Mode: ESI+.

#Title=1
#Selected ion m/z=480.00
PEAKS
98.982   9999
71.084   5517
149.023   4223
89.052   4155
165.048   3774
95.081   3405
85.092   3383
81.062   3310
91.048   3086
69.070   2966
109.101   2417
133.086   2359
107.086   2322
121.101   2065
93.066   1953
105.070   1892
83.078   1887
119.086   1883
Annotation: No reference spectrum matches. No formula scored well. By mass alone: 133.086 C6H13O3+, 121.101 C9H13+, 119.086 C9H11+, 109.101 C8H13+, 107.086 C8H11+, 105.070 C8H9+, 69.070 C5H9+. Commonly read as 133.086 (polyethylene glycol unit), though other structures fit. Observed at 778 s.

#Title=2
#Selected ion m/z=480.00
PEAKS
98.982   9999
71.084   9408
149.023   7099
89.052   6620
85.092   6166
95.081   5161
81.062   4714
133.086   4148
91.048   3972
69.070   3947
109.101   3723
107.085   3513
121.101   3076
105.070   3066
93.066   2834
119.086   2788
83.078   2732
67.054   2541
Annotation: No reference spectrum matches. No formula scored well. By mass alone: 133.086 C6H13O3+, 121.101 C9H13+, 119.086 C9H11+, 109.101 C8H13+, 107.085 C8H11+, 105.070 C8H9+, 69.070 C5H9+, 67.054 C5H7+. Commonly read as 133.086 (polyethylene glycol unit), though other structures fit. Observed at 779 s.

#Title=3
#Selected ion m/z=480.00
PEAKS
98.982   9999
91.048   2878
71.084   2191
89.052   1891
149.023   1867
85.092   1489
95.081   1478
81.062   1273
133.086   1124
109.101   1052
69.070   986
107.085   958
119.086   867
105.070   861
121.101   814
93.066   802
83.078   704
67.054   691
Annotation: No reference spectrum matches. No formula scored well. By mass alone: 133.086 C6H13O3+, 121.101 C9H13+, 119.086 C9H11+, 109.101 C8H13+, 107.085 C8H11+, 105.070 C8H9+, 69.070 C5H9+, 67.054 C5H7+. Observed at 780 s.

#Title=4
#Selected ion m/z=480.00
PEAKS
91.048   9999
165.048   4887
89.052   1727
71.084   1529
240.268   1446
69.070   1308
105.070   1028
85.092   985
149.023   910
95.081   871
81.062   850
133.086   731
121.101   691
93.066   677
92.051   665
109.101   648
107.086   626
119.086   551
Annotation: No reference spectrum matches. No formula scored well. By mass alone: 149.023 C8H5O3+, 133.086 C6H13O3+, 121.101 C9H13+, 119.086 C9H11+, 109.101 C8H13+, 107.086 C8H11+, 105.070 C8H9+, 69.070 C5H9+. Observed at 782 s.

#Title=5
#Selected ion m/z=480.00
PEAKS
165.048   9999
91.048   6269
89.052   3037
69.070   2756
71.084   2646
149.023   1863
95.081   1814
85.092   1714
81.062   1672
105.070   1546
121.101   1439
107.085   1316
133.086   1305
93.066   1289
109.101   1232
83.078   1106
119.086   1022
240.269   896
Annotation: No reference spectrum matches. No formula scored well. By mass alone: 133.086 C6H13O3+, 121.101 C9H13+, 119.086 C9H11+, 109.101 C8H13+, 107.085 C8H11+, 105.070 C8H9+, 69.070 C5H9+. Observed at 783 s.

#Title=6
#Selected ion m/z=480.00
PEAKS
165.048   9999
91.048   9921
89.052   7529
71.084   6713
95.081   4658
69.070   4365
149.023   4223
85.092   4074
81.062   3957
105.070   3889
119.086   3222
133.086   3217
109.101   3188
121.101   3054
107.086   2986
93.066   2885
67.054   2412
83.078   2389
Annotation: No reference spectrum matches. No formula scored well. By mass alone: 133.086 C6H13O3+, 121.101 C9H13+, 119.086 C9H11+, 109.101 C8H13+, 107.086 C8H11+, 105.070 C8H9+, 69.070 C5H9+, 67.054 C5H7+. Commonly read as 133.086 (polyethylene glycol unit), though other structures fit. Observed at 783 s.

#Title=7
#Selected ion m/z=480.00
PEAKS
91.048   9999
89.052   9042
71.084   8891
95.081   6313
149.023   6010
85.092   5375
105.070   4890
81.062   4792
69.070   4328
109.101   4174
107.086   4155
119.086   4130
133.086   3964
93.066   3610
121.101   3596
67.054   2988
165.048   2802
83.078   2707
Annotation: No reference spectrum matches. No formula scored well. By mass alone: 133.086 C6H13O3+, 121.101 C9H13+, 119.086 C9H11+, 109.101 C8H13+, 107.086 C8H11+, 105.070 C8H9+, 69.070 C5H9+, 67.054 C5H7+. Commonly read as 133.086 (polyethylene glycol unit), though other structures fit. Observed at 784 s.

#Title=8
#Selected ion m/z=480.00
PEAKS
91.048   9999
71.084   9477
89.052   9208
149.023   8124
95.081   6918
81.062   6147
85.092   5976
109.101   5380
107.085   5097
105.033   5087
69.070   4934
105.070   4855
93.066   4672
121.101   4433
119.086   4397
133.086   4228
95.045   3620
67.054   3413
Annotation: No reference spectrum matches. No formula scored well. By mass alone: 133.086 C6H13O3+, 121.101 C9H13+, 119.086 C9H11+, 109.101 C8H13+, 107.085 C8H11+, 105.070 C8H9+, 69.070 C5H9+, 67.054 C5H7+. Commonly read as 133.086 (polyethylene glycol unit), though other structures fit. Observed at 784 s.

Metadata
Species named by the depositors: Water
Study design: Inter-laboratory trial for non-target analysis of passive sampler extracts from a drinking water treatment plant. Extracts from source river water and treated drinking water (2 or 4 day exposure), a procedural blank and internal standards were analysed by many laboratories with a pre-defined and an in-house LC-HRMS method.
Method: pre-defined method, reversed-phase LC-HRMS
Material: river water passive sampler extract
